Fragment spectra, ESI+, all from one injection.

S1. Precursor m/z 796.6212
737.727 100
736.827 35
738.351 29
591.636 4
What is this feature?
Tentative composition C44H88NNaO7P+. This scan alone may not settle the call. Much of the strong signal is not assigned to this ion. RT = 23.0 min

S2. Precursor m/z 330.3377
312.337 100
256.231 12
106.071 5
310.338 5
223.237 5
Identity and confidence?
Tentative composition C20H44NO2+. Much of the strong signal is not assigned to this ion. RT = 23.1 min

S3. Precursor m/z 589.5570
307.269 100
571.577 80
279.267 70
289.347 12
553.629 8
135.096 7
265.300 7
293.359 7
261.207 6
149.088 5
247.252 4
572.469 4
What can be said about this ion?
Tentative composition C39H73O3+. This scan alone may not settle the call. Much of the strong signal is not assigned to this ion. RT = 23.2 min

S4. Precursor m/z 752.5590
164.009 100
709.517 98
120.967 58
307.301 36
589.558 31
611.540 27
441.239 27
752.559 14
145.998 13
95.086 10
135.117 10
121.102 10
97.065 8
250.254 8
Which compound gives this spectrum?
Neutral losses: C2H8NO4P to 611.540. Tentative composition C41H80NNaO7P+. This scan alone may not settle the call. Confidence 0.70. RT = 23.2 min

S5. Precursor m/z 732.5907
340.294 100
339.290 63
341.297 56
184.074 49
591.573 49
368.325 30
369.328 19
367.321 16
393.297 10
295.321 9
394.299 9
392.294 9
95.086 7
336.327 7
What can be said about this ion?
Neutral losses: C2H8NO4P to 591.573. Peaks explained: 591.573 C39H75O3+, 392.294 C20H43NO4P+, 367.321 C23H43O3+, 339.290 C21H39O3+, 184.074 C5H15NO4P+, 95.086 C7H11+. Tentative composition C41H83NO7P+. Class: Glycerophospholipids. Confidence 0.81. RT = 23.3 min

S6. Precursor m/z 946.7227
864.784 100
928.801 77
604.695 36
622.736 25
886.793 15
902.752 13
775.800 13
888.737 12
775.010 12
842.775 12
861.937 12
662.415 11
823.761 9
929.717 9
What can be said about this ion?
Tentative composition C52H100NO13+. This scan alone may not settle the call. RT = 23.3 min

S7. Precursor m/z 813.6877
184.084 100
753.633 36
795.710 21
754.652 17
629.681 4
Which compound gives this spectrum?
[M+H]+ of SM 42:2;O2, C47H93N2O6P. This scan alone may not settle the call. Confidence 0.91. RT = 23.3 min

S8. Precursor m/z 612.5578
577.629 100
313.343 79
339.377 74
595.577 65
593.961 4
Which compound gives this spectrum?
Tentative composition C37H74NO5+. Much of the strong signal is not assigned to this ion. RT = 23.4 min

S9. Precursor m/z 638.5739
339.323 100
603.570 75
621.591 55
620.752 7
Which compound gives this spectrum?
Tentative composition C39H76NO5+. This scan alone may not settle the call. Much of the strong signal is not assigned to this ion. RT = 23.5 min

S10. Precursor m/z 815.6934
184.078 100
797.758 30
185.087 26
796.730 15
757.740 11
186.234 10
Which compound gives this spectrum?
Tentative composition C47H94N2O6P+. What was isolated is the M+2 isotope of that ion. RT = 23.5 min

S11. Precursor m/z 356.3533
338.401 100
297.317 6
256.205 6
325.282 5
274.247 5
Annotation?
Composition C22H46NO2+; not identified further. Much of the strong signal is not assigned to this ion. RT = 23.6 min

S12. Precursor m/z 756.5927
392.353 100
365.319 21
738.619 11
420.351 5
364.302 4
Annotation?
Fragments: 392.353 C25H46NO2+, 365.319 C20H46O3P+. Tentative composition C43H83NO7P+. Confidence 0.79. RT = 23.6 min

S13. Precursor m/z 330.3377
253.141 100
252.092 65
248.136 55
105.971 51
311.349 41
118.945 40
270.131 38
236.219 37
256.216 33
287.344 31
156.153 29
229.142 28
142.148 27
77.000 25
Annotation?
Tentative composition C20H44NO2+. Much of the strong signal is not assigned to this ion. RT = 23.6 min

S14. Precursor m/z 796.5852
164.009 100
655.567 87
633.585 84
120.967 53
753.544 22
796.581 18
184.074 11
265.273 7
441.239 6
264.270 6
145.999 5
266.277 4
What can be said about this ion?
Neutral losses: C2H8NO4P to 655.567. Fragment formulas: 655.567 C41H76NaO4+, 633.585 C41H77O4+, 164.009 C2H8NNaO4P+. Tentative composition C43H84NNaO8P+. Class: Glycerophospholipids. Confidence 0.71. RT = 23.6 min

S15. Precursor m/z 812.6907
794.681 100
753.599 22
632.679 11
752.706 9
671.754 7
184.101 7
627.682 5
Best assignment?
Neutral losses: H2O to 794.681. Tentative composition C48H92NO8+. What was isolated is the M+2 isotope of that ion. RT = 23.7 min

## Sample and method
Source: Homo sapiens
Instrument: LTQ Orbitrap Velos
Run details: treatment: viral protein NSP5 plasmid; time: 48 h; material: cells; strain: HEK293T
Data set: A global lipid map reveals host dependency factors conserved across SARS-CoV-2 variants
